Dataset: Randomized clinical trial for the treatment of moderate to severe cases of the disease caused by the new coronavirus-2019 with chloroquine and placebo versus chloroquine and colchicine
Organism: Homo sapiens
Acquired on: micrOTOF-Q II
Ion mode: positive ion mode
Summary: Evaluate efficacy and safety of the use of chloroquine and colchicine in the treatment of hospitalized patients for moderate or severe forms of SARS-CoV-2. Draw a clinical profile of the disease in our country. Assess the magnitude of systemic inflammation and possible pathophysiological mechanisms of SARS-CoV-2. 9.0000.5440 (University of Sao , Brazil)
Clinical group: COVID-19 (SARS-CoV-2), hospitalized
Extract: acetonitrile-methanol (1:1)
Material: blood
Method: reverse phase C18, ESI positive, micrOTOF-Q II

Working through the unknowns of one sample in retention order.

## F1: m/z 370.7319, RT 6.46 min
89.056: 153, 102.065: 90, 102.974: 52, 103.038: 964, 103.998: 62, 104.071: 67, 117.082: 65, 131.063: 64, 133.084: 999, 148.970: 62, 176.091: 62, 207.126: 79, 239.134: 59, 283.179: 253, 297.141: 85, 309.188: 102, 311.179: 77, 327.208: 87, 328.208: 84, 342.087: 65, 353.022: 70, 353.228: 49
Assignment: By mass alone: 104.071 C4H10NO2+, 103.038 C4H7O3+. Formula: undetermined. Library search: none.

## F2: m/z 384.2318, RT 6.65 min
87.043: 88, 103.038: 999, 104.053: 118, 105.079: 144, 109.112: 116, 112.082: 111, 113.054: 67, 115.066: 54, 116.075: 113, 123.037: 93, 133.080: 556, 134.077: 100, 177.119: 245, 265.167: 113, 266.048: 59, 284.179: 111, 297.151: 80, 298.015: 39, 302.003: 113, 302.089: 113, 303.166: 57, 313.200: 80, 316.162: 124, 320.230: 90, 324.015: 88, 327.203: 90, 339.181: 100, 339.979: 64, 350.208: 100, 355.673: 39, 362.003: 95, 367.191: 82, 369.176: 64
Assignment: By mass alone: 103.038 C4H7O3+, 87.043 C4H7O2+. Formula: undetermined. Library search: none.

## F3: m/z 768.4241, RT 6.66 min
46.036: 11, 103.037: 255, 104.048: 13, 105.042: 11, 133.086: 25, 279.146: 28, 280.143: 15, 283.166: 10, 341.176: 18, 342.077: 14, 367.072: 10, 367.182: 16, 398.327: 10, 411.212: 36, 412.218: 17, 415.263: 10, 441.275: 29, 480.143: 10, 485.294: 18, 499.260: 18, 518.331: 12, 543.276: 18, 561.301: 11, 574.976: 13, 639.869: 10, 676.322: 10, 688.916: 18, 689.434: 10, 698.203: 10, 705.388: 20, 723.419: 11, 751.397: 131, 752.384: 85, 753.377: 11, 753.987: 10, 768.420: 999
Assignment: Precursor loses NH3 to 751.397. By mass alone: 103.037 C4H7O3+. Formula: undetermined. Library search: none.

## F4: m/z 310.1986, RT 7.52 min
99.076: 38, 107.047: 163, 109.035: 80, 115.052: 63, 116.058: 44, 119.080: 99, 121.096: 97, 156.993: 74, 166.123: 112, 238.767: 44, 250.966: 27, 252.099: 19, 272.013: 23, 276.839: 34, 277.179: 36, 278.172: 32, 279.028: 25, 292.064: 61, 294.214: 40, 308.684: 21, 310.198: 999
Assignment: Precursor loses CH4O to 278.172. By mass alone: 119.080 C4H11N2O2+. Formula: undetermined. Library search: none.

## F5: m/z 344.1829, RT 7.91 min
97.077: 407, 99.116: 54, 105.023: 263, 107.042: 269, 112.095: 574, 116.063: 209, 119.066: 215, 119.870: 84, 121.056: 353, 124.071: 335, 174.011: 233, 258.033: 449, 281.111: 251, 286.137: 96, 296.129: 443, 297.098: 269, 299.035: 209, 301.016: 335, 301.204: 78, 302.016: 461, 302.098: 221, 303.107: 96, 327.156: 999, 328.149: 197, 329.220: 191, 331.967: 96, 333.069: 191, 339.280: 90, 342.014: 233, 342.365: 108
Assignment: Precursor loses NH3 to 327.156. By mass alone: 99.116 C7H15+, 97.077 C5H9N2+. Formula: undetermined. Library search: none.

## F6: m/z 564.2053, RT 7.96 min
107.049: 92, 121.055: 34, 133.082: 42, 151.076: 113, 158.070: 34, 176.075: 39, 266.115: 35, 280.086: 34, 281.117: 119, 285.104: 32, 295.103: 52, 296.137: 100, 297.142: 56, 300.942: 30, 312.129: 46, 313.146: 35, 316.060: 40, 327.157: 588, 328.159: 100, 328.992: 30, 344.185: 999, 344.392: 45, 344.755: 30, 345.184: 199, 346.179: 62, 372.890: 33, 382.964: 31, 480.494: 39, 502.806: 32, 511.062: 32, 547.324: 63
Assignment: Tentative formulas, best first: C27H34NO12+ 0.31. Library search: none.

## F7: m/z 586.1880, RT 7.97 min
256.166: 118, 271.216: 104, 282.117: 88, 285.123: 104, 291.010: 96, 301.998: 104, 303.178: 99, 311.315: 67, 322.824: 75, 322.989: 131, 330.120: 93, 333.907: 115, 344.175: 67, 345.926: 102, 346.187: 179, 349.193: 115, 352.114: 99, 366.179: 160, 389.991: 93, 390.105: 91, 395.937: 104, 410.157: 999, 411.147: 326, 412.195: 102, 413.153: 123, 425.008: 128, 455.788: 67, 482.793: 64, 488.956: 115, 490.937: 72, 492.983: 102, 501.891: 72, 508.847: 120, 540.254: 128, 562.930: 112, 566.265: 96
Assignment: Precursor loses C6H8O6 to 410.157. Tentative formulas, best first: C22H37NO15P+ 0.16. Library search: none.

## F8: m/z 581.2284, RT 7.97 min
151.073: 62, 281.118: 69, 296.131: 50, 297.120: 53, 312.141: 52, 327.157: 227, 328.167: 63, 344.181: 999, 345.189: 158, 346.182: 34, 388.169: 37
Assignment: Tentative formulas, best first: C22H37N4O14+ 0.09. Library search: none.

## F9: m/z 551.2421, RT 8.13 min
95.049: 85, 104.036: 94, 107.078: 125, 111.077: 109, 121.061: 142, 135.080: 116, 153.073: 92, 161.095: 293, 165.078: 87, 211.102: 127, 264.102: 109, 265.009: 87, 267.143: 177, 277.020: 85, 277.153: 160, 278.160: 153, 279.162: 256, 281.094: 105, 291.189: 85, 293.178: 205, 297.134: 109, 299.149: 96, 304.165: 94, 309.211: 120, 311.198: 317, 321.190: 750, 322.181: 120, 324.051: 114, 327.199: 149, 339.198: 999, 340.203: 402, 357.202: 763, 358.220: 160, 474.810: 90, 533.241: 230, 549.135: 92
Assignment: Tentative composition C28H39O11+. Confidence 0.54.
Annotated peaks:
  533.241 C28H37O10+ loss of H2O
  357.202 C22H29O4+
  339.198 C15H31O8+
  327.199 C14H31O8+
  321.190 C15H29O7+
  311.198 C21H27O2+
  299.149 C15H23O6+
  297.134 C15H21O6+
  281.094 C21H13O+
  277.020 C9H9O10+
  267.143 C11H23O7+
  161.095 C11H13O+
  135.080 C9H11O+
  95.049 C6H7O+

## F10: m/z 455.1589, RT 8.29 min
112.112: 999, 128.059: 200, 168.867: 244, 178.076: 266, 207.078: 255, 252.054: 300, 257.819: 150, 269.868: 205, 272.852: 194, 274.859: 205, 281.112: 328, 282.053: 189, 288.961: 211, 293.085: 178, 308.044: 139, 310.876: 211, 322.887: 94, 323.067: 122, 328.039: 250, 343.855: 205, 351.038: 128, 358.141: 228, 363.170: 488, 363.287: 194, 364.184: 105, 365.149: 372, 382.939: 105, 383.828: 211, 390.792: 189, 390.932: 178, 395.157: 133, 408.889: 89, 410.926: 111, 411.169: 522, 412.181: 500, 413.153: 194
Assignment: Precursor loses CO2 to 411.169. By mass alone: 112.112 C7H14N+. Formula: undetermined. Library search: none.

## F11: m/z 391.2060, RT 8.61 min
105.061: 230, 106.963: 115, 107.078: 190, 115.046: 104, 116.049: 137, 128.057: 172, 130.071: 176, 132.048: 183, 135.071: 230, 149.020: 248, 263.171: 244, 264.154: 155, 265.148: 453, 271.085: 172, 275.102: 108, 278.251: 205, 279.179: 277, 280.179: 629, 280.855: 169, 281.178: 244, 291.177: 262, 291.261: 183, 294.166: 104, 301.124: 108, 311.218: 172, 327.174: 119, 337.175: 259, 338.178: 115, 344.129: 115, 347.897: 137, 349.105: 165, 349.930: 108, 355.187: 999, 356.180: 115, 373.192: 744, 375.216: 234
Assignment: Precursor loses 2 H2O to 355.187, 3 H2O to 337.175. By mass alone: 116.049 C8H6N+. Formula: undetermined. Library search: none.

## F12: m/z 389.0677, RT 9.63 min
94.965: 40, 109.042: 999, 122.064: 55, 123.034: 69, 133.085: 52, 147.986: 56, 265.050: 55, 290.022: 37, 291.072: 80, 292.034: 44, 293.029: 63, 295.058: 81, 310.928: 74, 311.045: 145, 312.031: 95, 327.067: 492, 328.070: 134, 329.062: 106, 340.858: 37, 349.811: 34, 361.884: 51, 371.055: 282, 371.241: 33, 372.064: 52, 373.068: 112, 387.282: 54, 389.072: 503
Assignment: Precursor loses H2O to 371.055. Tentative formulas, best first: C13H18N4O6PS+ 0.14. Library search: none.

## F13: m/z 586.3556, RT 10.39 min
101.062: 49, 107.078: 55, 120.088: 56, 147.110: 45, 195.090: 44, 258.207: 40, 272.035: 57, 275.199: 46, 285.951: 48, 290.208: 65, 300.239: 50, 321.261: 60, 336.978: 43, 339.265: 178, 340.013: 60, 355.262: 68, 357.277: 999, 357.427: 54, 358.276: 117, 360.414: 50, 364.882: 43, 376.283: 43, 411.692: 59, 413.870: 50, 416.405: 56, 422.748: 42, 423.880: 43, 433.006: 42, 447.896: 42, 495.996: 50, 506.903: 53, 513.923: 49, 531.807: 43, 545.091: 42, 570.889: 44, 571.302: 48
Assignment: Ion C30H52NO10+, likely [M+NH4]+ of C30H48O10; structure open. Confidence 0.71.
Annotated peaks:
  376.283 C23H38NO3+
  358.276 C23H36NO2+
  357.277 C24H37O2+
  321.261 C17H37O5+
  275.199 C18H27O2+
  258.207 C14H28NO3+
Ranked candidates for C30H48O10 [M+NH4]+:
  chenodeoxycholoyl-24-O-(beta-glucuronate), CC(CCC(=O)OC1OC(C(=O)O)C(O)C(O)C1O)C1CCC2C3C(O)CC4CC(O)CCC4(C)C3CCC12C, p=0.20
  hyodeoxycholoyl-24-O-(beta-glucuronate), CC(CCC(=O)OC1OC(C(=O)O)C(O)C(O)C1O)C1CCC2C3CC(O)C4CC(O)CCC4(C)C3CCC12C, p=0.12
  deoxycholoyl-24-O-(beta-glucuronate), CC(CCC(=O)OC1OC(C(=O)O)C(O)C(O)C1O)C1CCC2C3CCC4CC(O)CCC4(C)C3CC(O)C12C, p=0.11
  deoxycholic acid 3-glucuronide, CC(CCC(=O)O)C1CCC2C3CCC4CC(OC5OC(C(=O)O)C(O)C(O)C5O)CCC4(C)C3CC(O)C12C, p=0.06
  CC(CCC(=O)O)C1CCC2C3C(O)CC4CC(OC5OC(C(=O)O)C(O)C(O)C5O)CCC4(C)C3CCC12C, p=0.04
  other, p=0.47

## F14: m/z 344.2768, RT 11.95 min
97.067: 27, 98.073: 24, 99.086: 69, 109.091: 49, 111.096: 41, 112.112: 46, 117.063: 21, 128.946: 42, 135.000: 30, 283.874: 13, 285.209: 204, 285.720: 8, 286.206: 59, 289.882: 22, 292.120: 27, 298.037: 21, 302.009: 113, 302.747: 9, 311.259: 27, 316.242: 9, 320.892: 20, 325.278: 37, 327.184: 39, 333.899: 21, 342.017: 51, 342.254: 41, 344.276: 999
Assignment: Tentative composition C19H38NO4+. A better scan would help confirm this.

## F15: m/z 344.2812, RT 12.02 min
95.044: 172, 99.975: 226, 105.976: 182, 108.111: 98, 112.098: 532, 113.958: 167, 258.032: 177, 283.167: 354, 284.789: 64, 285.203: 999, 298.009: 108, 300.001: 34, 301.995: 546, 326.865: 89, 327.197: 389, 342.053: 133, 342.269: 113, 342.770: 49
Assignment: Tentative composition C19H38NO4+. A better scan would help confirm this.

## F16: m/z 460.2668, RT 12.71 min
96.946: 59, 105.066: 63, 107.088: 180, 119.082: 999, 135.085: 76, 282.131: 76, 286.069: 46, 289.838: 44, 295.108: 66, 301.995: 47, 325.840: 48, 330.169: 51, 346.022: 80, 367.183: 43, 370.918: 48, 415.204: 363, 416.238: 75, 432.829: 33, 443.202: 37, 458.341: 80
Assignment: Tentative composition C26H38NO6+. A better scan would help confirm this. Some main peaks are unassigned, so the spectrum may be mixed.
